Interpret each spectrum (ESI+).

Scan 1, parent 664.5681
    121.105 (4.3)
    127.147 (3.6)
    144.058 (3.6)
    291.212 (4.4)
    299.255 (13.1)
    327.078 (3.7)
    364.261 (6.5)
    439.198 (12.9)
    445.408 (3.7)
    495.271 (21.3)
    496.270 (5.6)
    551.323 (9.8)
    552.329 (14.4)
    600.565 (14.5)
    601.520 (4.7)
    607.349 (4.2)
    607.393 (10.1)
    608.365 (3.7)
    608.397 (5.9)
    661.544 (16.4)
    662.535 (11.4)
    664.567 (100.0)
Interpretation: By mass alone: 127.147 C9H19+. No confident formula. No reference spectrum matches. Eluted at 11.3 min.

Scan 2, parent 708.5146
    124.998 (5.4) [C2H6O4P+]
    184.073 (100.0) [C5H15NO4P+]
    185.072 (5.2)
    203.091 (3.9)
    278.994 (3.8)
    327.080 (3.3)
    383.139 (3.3)
    439.203 (19.5)
    440.204 (5.3)
    478.326 (4.5) [C24H49NO6P+]
    495.266 (24.8) [C23H44O9P+]
    496.266 (10.1) [C22H43NO9P+]
    497.279 (3.1)
    551.328 (16.2)
    552.333 (4.3)
    607.394 (27.9) [C31H60O9P+]
    608.389 (8.3) [C30H59NO9P+]
    663.452 (33.4) [C35H68O9P+ loss of C2H7N]
    664.455 (18.3) [C34H67NO9P+ loss of C3H8]
    705.580 (7.6)
    706.546 (45.1)
    708.512 (41.6) [precursor]
Interpretation: Best ion formula, uncertain: C37H75NO9P+. This scan alone may not settle the call. (p = 0.72). Eluted at 11.3 min.
Structure candidates for C37H75NO9P [M]+, most likely first: 0.13 CCCCCCCCCCCCCCCC(=O)OCC(COP(=O)(O)OCC[N+](C)(C)C)OC(=O)CCCCCCCCCCCOC; 0.87 other

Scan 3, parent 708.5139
    125.002 (4.8)
    184.072 (100.0) [C5H15NO4P+]
    185.077 (14.3)
    186.080 (4.3)
    327.079 (8.7)
    383.135 (9.6)
    439.205 (23.9) [C19H36O9P+]
    495.265 (37.6)
    496.283 (8.1)
    497.269 (5.0)
    551.326 (33.1)
    552.331 (9.8)
    553.336 (5.3)
    607.391 (41.0) [C31H60O9P+]
    608.399 (13.2)
    663.449 (46.7)
    664.460 (14.8) [C34H67NO9P+ loss of C3H8]
    665.468 (7.3) [C35H70O9P+ loss of C2H5N]
    667.462 (4.3)
    705.569 (7.9)
    706.538 (20.1)
    708.512 (47.0) [precursor]
Interpretation: Best ion formula, uncertain: C37H75NO9P+. This scan alone may not settle the call. (p = 0.68). Eluted at 11.4 min.
Structure candidates for C37H75NO9P [M]+, most likely first: 0.13 CCCCCCCCCCCCCCCC(=O)OCC(COP(=O)(O)OCC[N+](C)(C)C)OC(=O)CCCCCCCCCCCOC; 0.87 other

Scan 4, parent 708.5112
    144.066 (2.6)
    184.073 (100.0) [C5H15NO4P+]
    185.074 (6.8)
    383.139 (11.2)
    439.206 (8.4) [C19H36O9P+]
    495.265 (16.5)
    496.267 (6.6)
    497.268 (4.1)
    508.444 (2.9)
    523.461 (3.7)
    551.326 (17.4)
    552.331 (6.7)
    553.356 (3.3)
    607.393 (12.7) [C31H60O9P+]
    608.393 (6.1) [C30H59NO9P+]
    663.454 (21.4) [C35H68O9P+ loss of C2H7N]
    664.461 (5.3) [C34H67NO9P+ loss of C3H8]
    665.466 (4.8)
    705.521 (2.8)
    705.586 (5.4)
    706.542 (20.4)
    708.515 (16.8) [precursor]
Interpretation: Probably PS O-31:0, C37H74NO9P, as [M+H]+. This scan alone may not settle the call. (p = 0.78). Eluted at 11.2 min.

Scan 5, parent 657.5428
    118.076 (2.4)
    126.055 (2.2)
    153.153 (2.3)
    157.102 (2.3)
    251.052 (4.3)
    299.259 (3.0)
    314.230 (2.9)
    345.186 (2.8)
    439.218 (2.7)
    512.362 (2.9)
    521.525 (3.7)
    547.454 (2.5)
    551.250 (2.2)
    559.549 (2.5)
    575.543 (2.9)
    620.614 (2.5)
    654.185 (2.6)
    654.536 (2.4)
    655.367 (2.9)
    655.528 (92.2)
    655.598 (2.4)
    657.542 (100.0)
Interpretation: Best ion formula, uncertain: C40H74NaO5+. This scan alone may not settle the call. Eluted at 11.4 min.

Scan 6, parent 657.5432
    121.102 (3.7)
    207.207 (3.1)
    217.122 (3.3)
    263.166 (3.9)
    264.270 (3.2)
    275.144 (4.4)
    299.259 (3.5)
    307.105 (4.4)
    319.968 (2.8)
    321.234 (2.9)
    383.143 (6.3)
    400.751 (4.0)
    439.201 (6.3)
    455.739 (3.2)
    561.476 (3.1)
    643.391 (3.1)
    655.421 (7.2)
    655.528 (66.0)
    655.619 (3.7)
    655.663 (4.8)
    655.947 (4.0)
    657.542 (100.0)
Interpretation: Best ion formula, uncertain: C40H74NaO5+. This scan alone may not settle the call. Eluted at 11.4 min.

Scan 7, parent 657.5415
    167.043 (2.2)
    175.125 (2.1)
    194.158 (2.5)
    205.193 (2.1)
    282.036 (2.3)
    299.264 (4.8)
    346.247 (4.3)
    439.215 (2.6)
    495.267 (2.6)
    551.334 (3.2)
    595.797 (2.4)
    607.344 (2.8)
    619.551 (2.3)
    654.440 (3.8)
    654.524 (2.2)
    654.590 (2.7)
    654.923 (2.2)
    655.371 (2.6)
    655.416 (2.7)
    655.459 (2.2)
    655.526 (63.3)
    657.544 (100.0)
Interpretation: Best ion formula, uncertain: C40H74NaO5+. This scan alone may not settle the call. Eluted at 11.4 min.

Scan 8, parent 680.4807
    117.089 (7.5)
    175.135 (10.9)
    195.145 (7.8)
    244.166 (9.3)
    305.880 (10.9)
    383.141 (14.4) [C22H24O4P+]
    384.144 (7.3)
    389.254 (10.5)
    435.802 (7.6)
    439.203 (28.9) [C26H32O4P+]
    440.198 (10.0) [C25H31NO4P+]
    495.268 (34.3) [C30H40O4P+]
    496.268 (9.7)
    505.333 (10.4)
    551.333 (27.5) [C34H48O4P+]
    552.330 (11.2)
    607.384 (35.6)
    608.390 (16.1)
    663.351 (11.4)
    663.457 (100.0) [C42H64O4P+ loss of NH3]
    664.462 (34.5)
    665.473 (9.8)
Interpretation: [M+NH4]+ of C42H63O4P; best candidate, uncertain: Tris(2,4-di-tert-butylphenyl)phosphate, CC(C)(C)c1ccc(OP(=O)(Oc2ccc(C(C)(C)C)cc2C(C)(C)C)Oc2ccc(C(C)(C)C)cc2C(C)(C)C)c(C(C)(C)C)c1. (p = 0.54). Eluted at 11.4 min.
Structure candidates for C42H63O4P [M+NH4]+, most likely first: 0.54 Tris(2,4-di-tert-butylphenyl)phosphate, CC(C)(C)c1ccc(OP(=O)(Oc2ccc(C(C)(C)C)cc2C(C)(C)C)Oc2ccc(C(C)(C)C)cc2C(C)(C)C)c(C(C)(C)C)c1; 0.46 other

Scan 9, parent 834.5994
    124.997 (3.4)
    146.981 (7.2)
    184.073 (100.0) [C5H15NO4P+]
    185.076 (4.5)
    204.085 (3.6)
    577.514 (4.2)
    647.503 (7.4) [C36H72O7P+]
    648.497 (4.7) [C35H71NO7P+]
    649.523 (3.8)
    651.532 (2.1)
    771.485 (4.9)
    772.494 (9.4)
    773.507 (3.7)
    776.597 (2.3)
    830.562 (9.9)
    831.569 (14.3)
    832.580 (9.4)
    834.596 (27.0) [precursor]
Interpretation: Probably PC 40:6, C48H84NO8P, as [M+H]+. (p = 0.80). Eluted at 11.2 min.

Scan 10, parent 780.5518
    86.097 (9.3) [C5H12N+]
    124.999 (3.0)
    146.980 (30.9)
    184.072 (100.0)
    185.077 (3.8)
    575.502 (8.1)
    576.508 (4.0)
    597.487 (24.0)
    598.489 (9.8)
    599.502 (4.5)
    721.477 (24.5) [C39H71NaO8P+ loss of C3H9N]
    722.484 (11.2)
    723.495 (6.4) [C39H73NaO8P+ loss of C3H7N]
    780.552 (100.0) [precursor]
Interpretation: Best ion formula, uncertain: C42H80NNaO8P+. Class: Glycerophospholipids. (p = 0.62). Eluted at 11.2 min.

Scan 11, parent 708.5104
    86.097 (8.0) [C5H12N+]
    124.997 (8.3)
    138.055 (7.4) [C7H8NO2+]
    184.073 (100.0) [C5H15NO4P+]
    327.077 (13.9)
    363.170 (6.2) [C20H28O4P+]
    383.140 (18.9)
    439.206 (53.5) [C19H36O9P+]
    440.214 (6.4)
    495.264 (38.1)
    496.266 (30.1) [C22H43NO9P+]
    551.330 (45.3) [C27H52O9P+]
    552.339 (11.8)
    607.391 (53.8) [C31H60O9P+]
    608.398 (14.7)
    663.452 (75.7) [C35H68O9P+ loss of C2H7N]
    664.448 (14.5) [C34H67NO9P+ loss of C3H8]
    665.465 (9.2)
    705.573 (9.2)
    706.434 (9.7)
    706.536 (41.0)
    708.516 (75.8) [precursor]
Interpretation: Best ion formula, uncertain: C37H75NO9P+. This scan alone may not settle the call. (p = 0.59). Eluted at 11.4 min.
Structure candidates for C37H75NO9P [M]+, most likely first: 0.11 CCCCCCCCCCCCCCCC(=O)OCC(COP(=O)(O)OCC[N+](C)(C)C)OC(=O)CCCCCCCCCCCOC; 0.89 other

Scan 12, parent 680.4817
    81.034 (8.9) [C5H5O+]
    184.070 (11.0)
    327.077 (20.4)
    344.918 (6.7)
    363.911 (6.2)
    383.139 (19.5) [C22H24O4P+]
    413.694 (6.5)
    429.091 (7.9)
    439.207 (38.7) [C26H32O4P+]
    440.203 (16.6)
    441.219 (8.7) [C26H34O4P+]
    447.309 (9.9)
    495.270 (61.3) [C30H40O4P+]
    496.280 (22.4)
    551.329 (78.4) [C34H48O4P+]
    552.339 (12.2)
    553.339 (6.7) [C34H50O4P+]
    607.388 (47.4) [C38H56O4P+ loss of C4H11N]
    608.401 (20.9)
    663.456 (100.0) [C42H64O4P+ loss of NH3]
    664.457 (42.3)
    665.460 (6.7)
Interpretation: [M+NH4]+ of C42H63O4P; best candidate, uncertain: Tris(2,4-di-tert-butylphenyl)phosphate, CC(C)(C)c1ccc(OP(=O)(Oc2ccc(C(C)(C)C)cc2C(C)(C)C)Oc2ccc(C(C)(C)C)cc2C(C)(C)C)c(C(C)(C)C)c1. (p = 0.63). Eluted at 11.4 min.
Structure candidates for C42H63O4P [M+NH4]+, most likely first: 0.63 Tris(2,4-di-tert-butylphenyl)phosphate, CC(C)(C)c1ccc(OP(=O)(Oc2ccc(C(C)(C)C)cc2C(C)(C)C)Oc2ccc(C(C)(C)C)cc2C(C)(C)C)c(C(C)(C)C)c1; 0.37 other

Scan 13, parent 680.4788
    157.104 (8.3)
    251.040 (8.7)
    273.181 (12.1)
    383.136 (12.8) [C22H24O4P+]
    409.773 (10.1)
    439.196 (28.3)
    440.204 (16.4)
    447.299 (10.5) [C27H44O3P+]
    495.266 (97.8) [C30H40O4P+]
    496.264 (11.1) [C29H39NO4P+]
    505.350 (8.3)
    551.269 (9.5)
    551.336 (31.0)
    552.333 (23.3)
    607.390 (56.1) [C38H56O4P+ loss of C4H11N]
    608.395 (22.3)
    641.447 (8.7)
    663.455 (100.0) [C42H64O4P+ loss of NH3]
    664.462 (35.6)
    665.462 (8.9)
    677.472 (13.2)
    678.606 (8.3)
Interpretation: Likely Tris(2,4-di-tert-butylphenyl)phosphate, CC(C)(C)c1ccc(OP(=O)(Oc2ccc(C(C)(C)C)cc2C(C)(C)C)Oc2ccc(C(C)(C)C)cc2C(C)(C)C)c(C(C)(C)C)c1 (C42H63O4P, [M+NH4]+). (p = 0.79). Eluted at 11.4 min.
Structure candidates for C42H63O4P [M+NH4]+, most likely first: 0.79 Tris(2,4-di-tert-butylphenyl)phosphate, CC(C)(C)c1ccc(OP(=O)(Oc2ccc(C(C)(C)C)cc2C(C)(C)C)Oc2ccc(C(C)(C)C)cc2C(C)(C)C)c(C(C)(C)C)c1; 0.21 other

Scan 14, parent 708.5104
    124.999 (4.8) [C2H6O4P+]
    184.071 (100.0) [C5H15NO4P+]
    185.076 (10.6)
    186.076 (3.7)
    204.095 (3.5)
    285.251 (4.1)
    439.204 (11.0) [C19H36O9P+]
    440.207 (5.6) [C18H35NO9P+]
    495.267 (21.9) [C23H44O9P+]
    496.270 (12.3) [C22H43NO9P+]
    523.479 (3.5)
    551.329 (15.1) [C27H52O9P+]
    552.317 (3.8)
    607.386 (18.2)
    608.395 (6.2) [C30H59NO9P+]
    663.349 (3.5)
    663.458 (16.1) [C35H68O9P+ loss of C2H7N]
    664.456 (13.5) [C34H67NO9P+ loss of C3H8]
    705.529 (4.1)
    705.591 (5.4)
    706.536 (32.8)
    708.511 (21.8) [precursor]
Interpretation: A weak lead: PS O-31:0, C37H74NO9P, [M+H]+. This scan alone may not settle the call. (p = 0.57). Eluted at 11.3 min.

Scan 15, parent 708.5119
    124.999 (5.9) [C2H6O4P+]
    184.072 (100.0) [C5H15NO4P+]
    185.075 (7.0)
    327.081 (6.8)
    383.139 (8.5)
    385.144 (2.9)
    439.200 (20.6)
    440.208 (6.4) [C18H35NO9P+]
    495.264 (33.5)
    496.270 (8.0)
    551.328 (11.9) [C27H52O9P+]
    552.332 (3.1)
    607.395 (18.8) [C31H60O9P+]
    608.405 (7.9)
    663.453 (16.9) [C35H68O9P+ loss of C2H7N]
    664.461 (6.1) [C34H67NO9P+ loss of C3H8]
    667.490 (3.2)
    704.565 (4.3)
    705.586 (4.1)
    706.149 (3.4)
    706.535 (16.5)
    708.508 (22.7) [precursor]
Interpretation: Best ion formula, uncertain: C37H75NO9P+. This scan alone may not settle the call. (p = 0.71). Eluted at 11.4 min.
Structure candidates for C37H75NO9P [M]+, most likely first: 0.13 CCCCCCCCCCCCCCCC(=O)OCC(COP(=O)(O)OCC[N+](C)(C)C)OC(=O)CCCCCCCCCCCOC; 0.87 other

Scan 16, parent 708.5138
    121.106 (4.3)
    184.072 (100.0) [C5H15NO4P+]
    185.073 (6.9)
    307.109 (6.0)
    327.075 (8.9)
    383.138 (21.4)
    439.203 (25.9)
    440.210 (14.6)
    495.271 (44.9) [C23H44O9P+]
    496.269 (11.1) [C22H43NO9P+]
    497.271 (6.1)
    551.328 (44.1) [C27H52O9P+]
    552.329 (16.7)
    607.393 (39.4) [C31H60O9P+]
    608.391 (14.0) [C30H59NO9P+]
    663.362 (3.9)
    663.452 (45.9) [C35H68O9P+ loss of C2H7N]
    664.457 (18.7)
    665.445 (6.7)
    705.555 (4.7)
    706.542 (27.3)
    708.515 (66.9) [precursor]
Interpretation: Best ion formula, uncertain: C37H75NO9P+. This scan alone may not settle the call. (p = 0.64). Eluted at 11.4 min.
Structure candidates for C37H75NO9P [M]+, most likely first: 0.11 CCCCCCCCCCCCCCCC(=O)OCC(COP(=O)(O)OCC[N+](C)(C)C)OC(=O)CCCCCCCCCCCOC; 0.89 other

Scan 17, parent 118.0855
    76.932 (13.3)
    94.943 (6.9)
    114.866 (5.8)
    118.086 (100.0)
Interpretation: Best ion formula, uncertain: C5H12NO2+. Eluted at 11.3 min.

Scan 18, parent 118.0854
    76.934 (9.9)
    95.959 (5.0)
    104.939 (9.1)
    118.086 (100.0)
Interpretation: Best ion formula, uncertain: C5H12NO2+. Eluted at 11.3 min.

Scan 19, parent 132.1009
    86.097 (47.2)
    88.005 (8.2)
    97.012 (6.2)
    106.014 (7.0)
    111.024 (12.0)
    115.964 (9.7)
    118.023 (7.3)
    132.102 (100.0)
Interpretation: [M+H]+ of C6H13NO2; a weak lead is Leucine, CC(C)CC(N)C(=O)O or something close to it. Eluted at 11.2 min.

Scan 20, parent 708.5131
    124.997 (2.7)
    184.072 (100.0) [C5H15NO4P+]
    185.078 (11.6)
    327.078 (5.4)
    383.142 (9.0)
    384.143 (3.2)
    439.207 (5.6) [C19H36O9P+]
    440.210 (4.2)
    495.265 (12.5)
    496.270 (3.6)
    537.489 (2.7)
    551.319 (7.5)
    607.396 (22.7) [C31H60O9P+]
    608.393 (5.1) [C30H59NO9P+]
    643.525 (3.2)
    663.458 (22.4) [C35H68O9P+ loss of C2H7N]
    664.427 (3.2)
    664.470 (10.7)
    705.546 (5.9)
    705.592 (4.0)
    706.536 (38.4)
    708.517 (19.1) [precursor]
Interpretation: Probably PS O-31:0, C37H74NO9P, as [M+H]+. This scan alone may not settle the call. (p = 0.78). Eluted at 11.2 min.

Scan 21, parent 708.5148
    184.073 (100.0) [C5H15NO4P+]
    185.074 (9.8)
    251.043 (4.7)
    317.989 (4.4)
    327.075 (11.8)
    383.141 (14.2)
    384.144 (5.1)
    439.206 (14.5) [C19H36O9P+]
    440.207 (6.6) [C18H35NO9P+]
    495.266 (43.7) [C23H44O9P+]
    496.273 (14.2)
    547.530 (4.5)
    551.333 (42.3) [C27H52O9P+]
    552.330 (12.1) [C26H51NO9P+]
    607.385 (24.8)
    608.385 (18.1) [C30H59NO9P+]
    663.452 (54.5) [C35H68O9P+ loss of C2H7N]
    664.454 (14.6)
    704.635 (4.6)
    705.558 (7.5)
    706.544 (34.3)
    708.511 (50.0) [precursor]
Interpretation: Best ion formula, uncertain: C37H75NO9P+. This scan alone may not settle the call. (p = 0.69). Eluted at 11.4 min.
Structure candidates for C37H75NO9P [M]+, most likely first: 0.13 CCCCCCCCCCCCCCCC(=O)OCC(COP(=O)(O)OCC[N+](C)(C)C)OC(=O)CCCCCCCCCCCOC; 0.87 other

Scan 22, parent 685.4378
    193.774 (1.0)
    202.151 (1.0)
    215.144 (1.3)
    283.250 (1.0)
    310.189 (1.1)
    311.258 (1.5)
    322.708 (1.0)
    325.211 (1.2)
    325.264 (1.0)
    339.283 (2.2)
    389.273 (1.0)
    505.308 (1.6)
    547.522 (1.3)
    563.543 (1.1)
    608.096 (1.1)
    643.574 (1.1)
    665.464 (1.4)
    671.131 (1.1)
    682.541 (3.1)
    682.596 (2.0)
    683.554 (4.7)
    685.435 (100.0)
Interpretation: Composition C42H63NaO4P+; not identified further. Another ion of the same compound would help confirm this. Eluted at 11.3 min.

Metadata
Acquired on: maXis
Study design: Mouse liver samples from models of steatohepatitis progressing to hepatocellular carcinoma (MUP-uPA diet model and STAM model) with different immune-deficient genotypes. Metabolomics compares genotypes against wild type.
Run type: blank
Dataset: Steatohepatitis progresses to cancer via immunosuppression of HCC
